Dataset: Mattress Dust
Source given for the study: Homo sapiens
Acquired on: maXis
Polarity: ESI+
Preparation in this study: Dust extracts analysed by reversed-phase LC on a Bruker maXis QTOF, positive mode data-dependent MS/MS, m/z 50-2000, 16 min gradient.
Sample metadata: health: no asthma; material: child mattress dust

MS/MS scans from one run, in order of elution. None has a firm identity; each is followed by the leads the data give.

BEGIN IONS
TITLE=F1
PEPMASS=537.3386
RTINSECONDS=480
111.0417 2 C4H8NaO2+
127.0355 1 C4H8NaO3+
155.0683 1
156.0757 2
199.0931 1 C8H16NaO4+
271.1519 2
537.3378 100 precursor
END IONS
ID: [M+Na]+ of C28H50O8; best candidate, uncertain: CC(C)(C)CC(C)(C)c1ccc(OCCOCCOCCOCCOCCOCCOCCO)cc1. Confidence 0.69.
Chance of each structure for C28H50O8 [M+Na]+: 0.69 CC(C)(C)CC(C)(C)c1ccc(OCCOCCOCCOCCOCCOCCOCCO)cc1; 0.31 none of these

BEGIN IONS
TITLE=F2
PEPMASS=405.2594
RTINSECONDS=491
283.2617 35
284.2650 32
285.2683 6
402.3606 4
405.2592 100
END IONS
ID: [M+Na]+ of C22H38O5; best candidate, uncertain: misoprostol, CCCCC(C)(O)CC=CC1C(O)CC(=O)C1CCCCCCC(=O)OC.

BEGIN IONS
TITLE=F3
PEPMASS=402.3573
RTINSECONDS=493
283.2625 100 C18H35O2+ (loss of C5H13NO2)
284.2661 17
285.2673 3
402.3549 10 precursor
END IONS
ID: [M]+ of C23H48NO4; probably 2-hexadecanoyloxyethyl-bis(2-hydroxyethyl)-methylazanium, CCCCCCCCCCCCCCCC(=O)OCC[N+](C)(CCO)CCO or a near isomer. Confidence 0.70.
Chance of each structure: 0.70 2-hexadecanoyloxyethyl-bis(2-hydroxyethyl)-methylazanium, CCCCCCCCCCCCCCCC(=O)OCC[N+](C)(CCO)CCO as [M]+; 0.03 2-[2-[2-(methylamino)ethoxy]ethoxy]ethyl hexadecanoate, CCCCCCCCCCCCCCCC(=O)OCCOCCOCCNC as [M+H]+; 0.27 none of these

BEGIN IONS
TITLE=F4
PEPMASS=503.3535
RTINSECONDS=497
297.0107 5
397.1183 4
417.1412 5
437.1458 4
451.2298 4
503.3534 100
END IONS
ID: Ion formula probably C25H52NaO8+. This ion alone may not settle the call.

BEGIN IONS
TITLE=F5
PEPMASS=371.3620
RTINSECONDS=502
105.0998 1
283.2617 10 C18H35O2+ (loss of C4H12N2)
284.2659 4
310.3095 100 C20H40NO+ (loss of C2H7NO)
311.3109 19
312.3145 3
354.3362 18 C22H44NO2+ (loss of NH3)
355.3407 3
371.3602 4 precursor
END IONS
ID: Ion C22H47N2O2+, likely [M+H]+ of C22H46N2O2; structure open. Confidence 0.99.
Chance of each structure for C22H46N2O2 [M+H]+: 0.30 N-[2-(2-hydroxyethylamino)ethyl]octadecanamide, CCCCCCCCCCCCCCCCCC(=O)NCCNCCO; 0.03 N-(2-aminoethyl)-N-(2-hydroxyethyl)octadecanamide, CCCCCCCCCCCCCCCCCC(=O)N(CCN)CCO; 0.67 none of these

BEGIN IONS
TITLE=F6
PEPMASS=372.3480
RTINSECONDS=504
95.0885 1
283.2616 100 C18H35O2+ (loss of C4H11NO)
284.2650 24
285.2690 2
286.2706 1
310.3088 61 C20H40NO+ (loss of C2H6O2)
311.3126 14
312.3139 2
354.3340 7 C22H44NO2+ (loss of H2O)
355.3386 4
372.3457 9 precursor
END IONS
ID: Ion C22H46NO3+, likely [M+H]+ of C22H45NO3; structure open. Confidence 0.82.
Chance of each structure for C22H46NO3 [M]+: 0.11 2-hexadecanoyloxyethyl-(2-hydroxyethyl)-dimethylazanium, CCCCCCCCCCCCCCCC(=O)OCC[N+](C)(C)CCO; 0.89 none of these

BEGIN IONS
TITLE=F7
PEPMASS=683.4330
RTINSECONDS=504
271.1539 1 C14H23O5+
597.3302 1 C31H49O11+ (loss of C6H14)
683.4344 100 precursor
END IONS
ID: Likely Dereplicator Identification - 26-deoxylaidlomycin, CCC(=O)OC(C(C)C(=O)O)C(C)C1OC2(CCC(C)(C3CCC(C)(C4OC(C5OC(C)(O)C(C)CC5C)CC4C)O3)O2)CC(O)C1C (C37H62O11, [M+H]+). A better scan would help confirm this. Confidence 0.74.
Chance of each structure for C37H62O11 [M+H]+: 0.74 Dereplicator Identification - 26-deoxylaidlomycin, CCC(=O)OC(C(C)C(=O)O)C(C)C1OC2(CCC(C)(C3CCC(C)(C4OC(C5OC(C)(O)C(C)CC5C)CC4C)O3)O2)CC(O)C1C; 0.26 none of these

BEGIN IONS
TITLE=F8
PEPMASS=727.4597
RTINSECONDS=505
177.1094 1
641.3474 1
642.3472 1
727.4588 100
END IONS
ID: Ion formula probably C37H68NaO12+. This ion alone may not settle the call.

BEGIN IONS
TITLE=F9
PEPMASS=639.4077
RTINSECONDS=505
142.0622 1
199.0938 1 C8H16NaO4+
553.2939 2 C27H46NaO10+ (loss of C6H14)
639.4070 100 precursor
END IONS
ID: [M+Na]+ of C33H60O10; a weak lead is Nonoxynol-9, CCCCCCCCCc1ccc(OCCOCCOCCOCCOCCOCCOCCOCCOCCO)cc1 or something close to it. Confidence 0.52.
Chance of each structure for C33H60O10 [M+Na]+: 0.47 Nonoxynol-9, CCCCCCCCCc1ccc(OCCOCCOCCOCCOCCOCCOCCOCCOCCO)cc1; 0.53 none of these

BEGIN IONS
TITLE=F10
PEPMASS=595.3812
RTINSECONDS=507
111.0436 1 C6H7O2+
155.0681 1 C6H12NaO3+
185.0736 1
199.0953 1
200.1023 1
243.1158 1
287.1504 1 C14H23O6+
331.1708 1 C14H28NaO7+
509.2766 3 C25H42NaO9+ (loss of C6H14)
595.3803 100 precursor
END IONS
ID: [M+Na]+ of C31H56O9; a weak lead is CCCCCCCCCc1ccc(OCCOCCOCCOCCOCCOCCOCCOCCO)cc1 or something close to it. Class: Benzene and substituted derivatives. This ion alone may not settle the call. Confidence 0.52.

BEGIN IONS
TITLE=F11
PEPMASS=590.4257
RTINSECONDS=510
93.0702 5 C7H9+
105.0725 5
121.0652 24 C8H9O+
127.1471 5 C9H19+
133.0866 58
134.0907 5
135.1174 5 C10H15+
136.0842 5
147.0795 17 C10H11O+
149.0939 10
149.1324 5 C11H17+
163.1123 5 C11H15O+
165.0904 43 C10H13O2+
166.0966 5
167.1005 5
177.1116 28
193.1199 7 C12H17O2+
209.1171 16 C12H17O3+
211.1316 6 C12H19O3+
221.1407 10
245.1863 8
247.2047 82 C17H27O+
248.2116 11
253.1436 6 C14H21O4+
265.1608 6 C19H21O+
273.2201 7 C19H29O+
291.2309 100 C19H31O2+
292.2315 24
293.2383 5
317.2450 6 C21H33O2+
335.2561 6
336.2620 5
447.2589 13 C22H39O9+ (loss of C9H21N)
573.3966 35 C31H57O9+ (loss of NH3)
574.4016 12
590.4191 8 precursor
END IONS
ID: [M+NH4]+ of C31H56O9; a weak lead is CCCCCCCCCc1ccc(OCCOCCOCCOCCOCCOCCOCCOCCO)cc1 or something close to it. Class: Benzene and substituted derivatives. Confidence 0.52.
Chance of each structure for C31H56O9 [M+NH4]+: 0.19 CCCCCCC(C)(C)c1ccc(OCCOCCOCCOCCOCCOCCOCCOCCO)cc1; 0.19 CCCCCCCCCc1ccc(OCCOCCOCCOCCOCCOCCOCCOCCO)cc1; 0.62 none of these

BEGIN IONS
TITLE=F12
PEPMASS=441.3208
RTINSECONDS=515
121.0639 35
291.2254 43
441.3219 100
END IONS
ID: Ion formula probably C25H45O6+. A better scan would help confirm this.

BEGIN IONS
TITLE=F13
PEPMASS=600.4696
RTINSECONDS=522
89.0595 4
97.1013 3
99.1174 5 C7H15+
111.1179 3
113.1310 7 C8H17+
117.0921 15 C6H13O2+
127.1499 3
131.0711 5 C6H11O3+
133.0862 100
134.0912 7
161.1173 3
169.1944 25 C12H25+
170.1983 6
175.0934 5
177.1118 79
178.1153 13
179.1215 3
213.2204 28 C14H29O+
219.1231 3
221.1379 23 C10H21O5+
239.1551 6
257.2465 37 C16H33O2+
258.2511 8
265.1624 6 C12H25O6+
301.2723 17 C18H37O3+
309.1924 8 C14H29O7+
311.1973 4
327.1992 6 C14H31O8+
354.2207 3
415.2518 23 C18H39O10+ (loss of C12H27N)
416.2626 5
539.4148 6 C28H59O9+ (loss of C2H7NO)
583.4425 31 C30H63O10+ (loss of NH3)
584.4383 15 C29H62NO10+ (loss of CH4)
585.4380 4
600.4724 19 precursor
END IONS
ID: [M+NH4]+ of C30H62O10; a weak lead is Polidocanol, CCCCCCCCCCCCOCCOCCOCCOCCOCCOCCOCCOCCOCCO or something close to it. Class: Organooxygen compounds. Confidence 0.58.
Chance of each structure for C30H62O10 [M+NH4]+: 0.58 Polidocanol, CCCCCCCCCCCCOCCOCCOCCOCCOCCOCCOCCOCCOCCO; 0.42 none of these

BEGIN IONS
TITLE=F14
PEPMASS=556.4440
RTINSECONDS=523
89.0616 4
111.1173 10 C8H15+
113.1337 4
117.0922 6 C6H13O2+
131.0723 5
133.0861 100
134.0889 12
169.1941 24 C12H25+
170.1969 4
175.0983 3
177.1127 92
178.1158 8
195.1198 5
213.2214 26 C14H29O+
214.2233 6
221.1380 22 C10H21O5+
222.1410 6
257.2462 38 C16H33O2+
258.2484 7
265.1621 6 C12H25O6+
283.1773 7
289.1826 3
301.2744 15 C18H37O3+
302.2717 4 C17H36NO3+
327.2027 6 C14H31O8+
371.2271 26 C16H35O9+ (loss of C12H27N)
372.2314 8
407.3299 3
451.3649 7 C24H51O7+ (loss of C4H11NO2)
452.3681 5 C27H50NO4+ (loss of CH12O5)
495.3856 7 C26H55O8+ (loss of C2H7NO)
496.3770 6
539.4134 39 C28H59O9+ (loss of NH3)
540.4136 14 C27H58NO9+ (loss of CH4)
541.4183 3
556.4469 10 precursor
END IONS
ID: [M+NH4]+ of C28H58O9; a weak lead is Octaethylene glycol monododecyl ether, CCCCCCCCCCCCOCCOCCOCCOCCOCCOCCOCCOCCO or something close to it. Class: Organooxygen compounds. Confidence 0.60.
Chance of each structure for C28H58O9 [M+NH4]+: 0.60 Octaethylene glycol monododecyl ether, CCCCCCCCCCCCOCCOCCOCCOCCOCCOCCOCCOCCO; 0.40 none of these

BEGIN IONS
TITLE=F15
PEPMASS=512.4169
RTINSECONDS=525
89.0589 6 C4H9O2+
111.1161 5 C8H15+
113.1331 4 C8H17+
117.0907 7 C6H13O2+
127.1479 3
133.0862 100
134.0883 9
135.1041 5
151.0952 5 C6H15O4+
161.1140 3
169.1950 18 C12H25+
170.1976 5
175.0942 3
177.1115 86
178.1155 15
179.1252 4
195.1219 6 C8H19O5+
213.2206 13 C14H29O+
221.1346 12
222.1416 3
239.1495 7 C10H23O6+
257.2456 24 C16H33O2+
258.2518 3
267.1719 3
283.1737 15 C12H27O7+
301.2696 16
302.2767 4
327.1997 47 C14H31O8+ (loss of C12H27N)
328.2062 8
363.3107 5 C20H43O5+ (loss of C6H15NO3)
407.3258 3
408.3304 4
451.3647 5 C24H51O7+ (loss of C2H7NO)
495.3868 24 C26H55O8+ (loss of NH3)
496.3923 10
512.4142 4 precursor
END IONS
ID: [M+NH4]+ of C26H54O8; a weak lead is Dodecylheptaglycol, CCCCCCCCCCCCOCCOCCOCCOCCOCCOCCOCCO or something close to it. Class: Organooxygen compounds. Confidence 0.64.
Chance of each structure for C26H54O8 [M+NH4]+: 0.64 Dodecylheptaglycol, CCCCCCCCCCCCOCCOCCOCCOCCOCCOCCOCCO; 0.36 none of these

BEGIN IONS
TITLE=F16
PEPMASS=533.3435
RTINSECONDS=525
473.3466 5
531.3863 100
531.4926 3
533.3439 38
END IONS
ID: Ion formula probably C26H54KO8+. This ion alone may not settle the call. Some main peaks are unassigned, so the spectrum may be mixed.
